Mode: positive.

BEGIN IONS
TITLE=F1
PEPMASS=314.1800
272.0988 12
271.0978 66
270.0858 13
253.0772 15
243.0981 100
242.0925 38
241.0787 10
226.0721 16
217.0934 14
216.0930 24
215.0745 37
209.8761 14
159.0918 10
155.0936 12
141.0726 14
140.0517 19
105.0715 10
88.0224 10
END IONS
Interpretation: Formula: undetermined. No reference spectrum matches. Retention time: 204 s.

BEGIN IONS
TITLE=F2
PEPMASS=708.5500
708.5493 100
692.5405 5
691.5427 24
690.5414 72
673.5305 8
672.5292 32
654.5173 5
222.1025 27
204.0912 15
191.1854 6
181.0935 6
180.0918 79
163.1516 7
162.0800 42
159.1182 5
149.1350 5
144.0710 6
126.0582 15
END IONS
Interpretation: Losses from the precursor: 2 H2O to 672.5292. By mass alone: 159.1182 C12H15+. Formula: undetermined. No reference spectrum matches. Retention time: 205 s.

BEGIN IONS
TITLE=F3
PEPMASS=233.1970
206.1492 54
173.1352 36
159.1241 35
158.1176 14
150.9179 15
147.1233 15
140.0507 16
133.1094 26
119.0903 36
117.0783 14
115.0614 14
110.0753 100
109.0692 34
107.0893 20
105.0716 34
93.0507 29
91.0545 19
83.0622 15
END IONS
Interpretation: Formula: undetermined. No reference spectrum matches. Retention time: 209 s.

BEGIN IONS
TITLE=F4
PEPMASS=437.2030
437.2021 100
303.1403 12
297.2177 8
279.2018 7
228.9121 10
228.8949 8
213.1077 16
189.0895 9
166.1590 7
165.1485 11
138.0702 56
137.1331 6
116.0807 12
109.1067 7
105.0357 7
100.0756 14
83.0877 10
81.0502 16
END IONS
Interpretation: By mass alone: 137.1331 C10H17+. Formula: undetermined. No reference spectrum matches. Retention time: 212 s.

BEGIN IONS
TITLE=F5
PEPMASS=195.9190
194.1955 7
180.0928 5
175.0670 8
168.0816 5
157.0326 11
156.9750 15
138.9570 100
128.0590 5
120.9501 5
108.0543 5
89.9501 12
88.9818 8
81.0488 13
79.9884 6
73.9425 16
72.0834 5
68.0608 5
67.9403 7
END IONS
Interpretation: Reads as inorganic or metal-containing ion. This scan alone may not settle the call. Retention time: 227 s.

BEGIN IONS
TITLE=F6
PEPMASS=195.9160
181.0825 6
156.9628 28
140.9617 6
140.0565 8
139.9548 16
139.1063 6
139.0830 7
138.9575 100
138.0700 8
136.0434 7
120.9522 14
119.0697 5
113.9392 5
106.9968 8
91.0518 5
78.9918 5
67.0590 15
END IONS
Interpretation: Reads as inorganic or metal-containing ion. Retention time: 231 s.

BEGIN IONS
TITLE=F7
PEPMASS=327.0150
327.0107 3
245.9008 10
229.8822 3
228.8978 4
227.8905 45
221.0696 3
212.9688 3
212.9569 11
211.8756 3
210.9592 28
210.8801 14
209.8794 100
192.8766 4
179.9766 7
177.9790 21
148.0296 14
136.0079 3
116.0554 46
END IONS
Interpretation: Reads as inorganic or metal-containing ion. Retention time: 253 s.

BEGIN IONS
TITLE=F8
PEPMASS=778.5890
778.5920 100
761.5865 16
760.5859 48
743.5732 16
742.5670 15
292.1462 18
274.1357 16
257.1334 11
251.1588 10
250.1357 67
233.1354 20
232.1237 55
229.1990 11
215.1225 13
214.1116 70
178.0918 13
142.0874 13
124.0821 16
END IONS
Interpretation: Losses from the precursor: 2 H2O to 742.5670. Ion C45H80NO9+, likely [M+H]+ of C45H79NO9; structure open. Retention time: 254 s.

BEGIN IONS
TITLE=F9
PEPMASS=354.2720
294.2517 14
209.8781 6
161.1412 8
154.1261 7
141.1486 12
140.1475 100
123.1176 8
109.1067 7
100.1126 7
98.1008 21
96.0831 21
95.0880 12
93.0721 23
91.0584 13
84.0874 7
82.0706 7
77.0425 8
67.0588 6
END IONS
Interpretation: By mass alone: 161.1412 C6H17N4O+, 123.1176 C9H15+, 100.1126 C6H14N+. Formula: undetermined. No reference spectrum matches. Retention time: 262 s.

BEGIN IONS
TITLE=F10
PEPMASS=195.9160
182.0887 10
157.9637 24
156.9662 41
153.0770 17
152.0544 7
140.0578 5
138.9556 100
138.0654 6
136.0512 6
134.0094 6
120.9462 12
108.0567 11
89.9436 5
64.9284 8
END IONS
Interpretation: Reads as inorganic or metal-containing ion. This scan alone may not settle the call. Retention time: 278 s.

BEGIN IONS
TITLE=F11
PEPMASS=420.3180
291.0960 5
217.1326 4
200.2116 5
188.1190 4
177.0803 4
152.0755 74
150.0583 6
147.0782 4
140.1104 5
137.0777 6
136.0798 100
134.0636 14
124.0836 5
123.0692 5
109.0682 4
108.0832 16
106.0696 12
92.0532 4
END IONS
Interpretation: Candidate ion formulas, none certain: C22H46NO4S+ 0.76. Top candidate: [M+H]+ of C22H45NO4S. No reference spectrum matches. Retention time: 283 s.

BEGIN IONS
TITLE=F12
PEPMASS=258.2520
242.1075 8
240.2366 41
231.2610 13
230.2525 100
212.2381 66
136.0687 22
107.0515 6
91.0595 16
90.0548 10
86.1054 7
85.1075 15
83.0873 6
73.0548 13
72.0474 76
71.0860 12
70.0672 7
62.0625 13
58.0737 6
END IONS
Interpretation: Formula: undetermined. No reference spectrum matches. Retention time: 317 s.

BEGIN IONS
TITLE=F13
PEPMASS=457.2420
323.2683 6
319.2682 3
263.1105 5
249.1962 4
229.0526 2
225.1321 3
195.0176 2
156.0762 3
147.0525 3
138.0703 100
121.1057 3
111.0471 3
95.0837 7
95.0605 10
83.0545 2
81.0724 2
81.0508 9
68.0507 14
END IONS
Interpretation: By mass alone: 95.0605 C5H7N2+, 68.0507 C4H6N+. Formula: undetermined. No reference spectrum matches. Retention time: 379 s.

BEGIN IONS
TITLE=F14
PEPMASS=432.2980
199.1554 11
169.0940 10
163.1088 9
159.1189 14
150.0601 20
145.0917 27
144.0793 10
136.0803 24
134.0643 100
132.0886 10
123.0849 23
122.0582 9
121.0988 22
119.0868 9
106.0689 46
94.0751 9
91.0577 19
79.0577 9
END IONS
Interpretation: By mass alone: 163.1088 C6H15N2O3+, 119.0868 C9H11+. Formula: undetermined. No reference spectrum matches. Retention time: 402 s.

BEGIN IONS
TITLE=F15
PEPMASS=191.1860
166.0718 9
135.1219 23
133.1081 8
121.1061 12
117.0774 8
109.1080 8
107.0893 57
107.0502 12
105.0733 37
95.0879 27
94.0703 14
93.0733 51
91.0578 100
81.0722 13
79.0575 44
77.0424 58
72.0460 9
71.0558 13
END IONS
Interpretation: Losses from the precursor: C4H8 to 135.1219. Formula: undetermined. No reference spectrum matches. Retention time: 408 s.

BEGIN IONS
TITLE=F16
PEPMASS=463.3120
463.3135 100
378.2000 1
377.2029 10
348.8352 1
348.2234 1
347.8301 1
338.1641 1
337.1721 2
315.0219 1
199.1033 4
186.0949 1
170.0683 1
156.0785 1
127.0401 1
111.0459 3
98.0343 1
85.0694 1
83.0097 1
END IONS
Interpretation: By mass alone: 127.0401 C6H7O3+. Formula: undetermined. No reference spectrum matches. Retention time: 413 s.

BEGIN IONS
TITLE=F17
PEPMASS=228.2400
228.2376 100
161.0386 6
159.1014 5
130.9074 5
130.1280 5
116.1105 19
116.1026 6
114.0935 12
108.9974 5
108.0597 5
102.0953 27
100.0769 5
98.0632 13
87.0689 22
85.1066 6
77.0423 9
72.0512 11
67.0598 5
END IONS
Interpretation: Formula: undetermined. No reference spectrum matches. Retention time: 414 s.

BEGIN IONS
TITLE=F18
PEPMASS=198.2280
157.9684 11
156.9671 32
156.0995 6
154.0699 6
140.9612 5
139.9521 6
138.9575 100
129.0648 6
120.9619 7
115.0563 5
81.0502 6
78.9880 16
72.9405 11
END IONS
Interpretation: Reads as inorganic or metal-containing ion. Retention time: 417 s.

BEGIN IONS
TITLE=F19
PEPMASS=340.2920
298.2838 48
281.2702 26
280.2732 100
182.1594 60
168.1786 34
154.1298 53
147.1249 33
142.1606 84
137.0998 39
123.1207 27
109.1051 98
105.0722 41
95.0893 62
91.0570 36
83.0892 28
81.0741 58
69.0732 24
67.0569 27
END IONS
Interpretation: Formula: undetermined. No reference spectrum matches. Retention time: 472 s.

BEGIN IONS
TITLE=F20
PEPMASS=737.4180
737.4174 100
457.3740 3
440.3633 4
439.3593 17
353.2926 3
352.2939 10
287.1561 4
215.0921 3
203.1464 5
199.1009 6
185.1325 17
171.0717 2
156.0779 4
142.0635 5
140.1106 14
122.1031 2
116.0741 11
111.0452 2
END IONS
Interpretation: By mass alone: 156.0779 C6H10N3O2+, 111.0452 C6H7O2+. Formula: undetermined. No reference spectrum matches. Retention time: 487 s.

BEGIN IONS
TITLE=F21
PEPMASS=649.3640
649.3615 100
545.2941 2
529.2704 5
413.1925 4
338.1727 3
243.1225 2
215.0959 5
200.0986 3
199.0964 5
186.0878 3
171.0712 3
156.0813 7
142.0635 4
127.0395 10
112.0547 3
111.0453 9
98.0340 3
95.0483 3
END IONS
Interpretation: By mass alone: 156.0813 C11H10N+, 111.0453 C6H7O2+. Formula: undetermined. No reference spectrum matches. Retention time: 494 s.

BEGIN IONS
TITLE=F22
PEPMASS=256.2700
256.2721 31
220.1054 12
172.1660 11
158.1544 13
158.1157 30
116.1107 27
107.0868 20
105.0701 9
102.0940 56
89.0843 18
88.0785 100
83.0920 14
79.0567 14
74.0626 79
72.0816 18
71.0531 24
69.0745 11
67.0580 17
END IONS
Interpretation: Formula: undetermined. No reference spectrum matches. Retention time: 536 s.

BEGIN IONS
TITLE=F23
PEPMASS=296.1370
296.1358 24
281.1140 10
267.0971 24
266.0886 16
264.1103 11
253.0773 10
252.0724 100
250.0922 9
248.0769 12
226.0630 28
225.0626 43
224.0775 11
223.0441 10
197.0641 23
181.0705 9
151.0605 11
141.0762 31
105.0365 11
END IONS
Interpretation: Losses from the precursor: CH4O to 264.1103. Formula: undetermined. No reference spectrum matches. Retention time: 543 s.

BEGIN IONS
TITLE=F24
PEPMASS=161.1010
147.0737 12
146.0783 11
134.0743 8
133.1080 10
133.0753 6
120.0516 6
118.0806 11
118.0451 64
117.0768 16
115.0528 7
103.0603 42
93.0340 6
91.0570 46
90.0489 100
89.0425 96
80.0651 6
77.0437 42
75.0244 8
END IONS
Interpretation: Tentative composition C8H17OS+. Retention time: 562 s.

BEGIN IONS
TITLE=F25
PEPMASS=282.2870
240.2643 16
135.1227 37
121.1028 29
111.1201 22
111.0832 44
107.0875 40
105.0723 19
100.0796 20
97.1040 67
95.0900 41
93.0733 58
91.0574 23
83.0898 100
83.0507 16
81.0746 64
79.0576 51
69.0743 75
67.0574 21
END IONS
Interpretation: Formula: undetermined. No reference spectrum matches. Retention time: 568 s.

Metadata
Source: Burkholderia glumae
Acquired on: Xevo G2 Q-Tof
Preparation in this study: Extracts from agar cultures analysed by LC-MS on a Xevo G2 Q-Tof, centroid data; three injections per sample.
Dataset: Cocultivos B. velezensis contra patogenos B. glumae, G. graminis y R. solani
Keywords: coculture
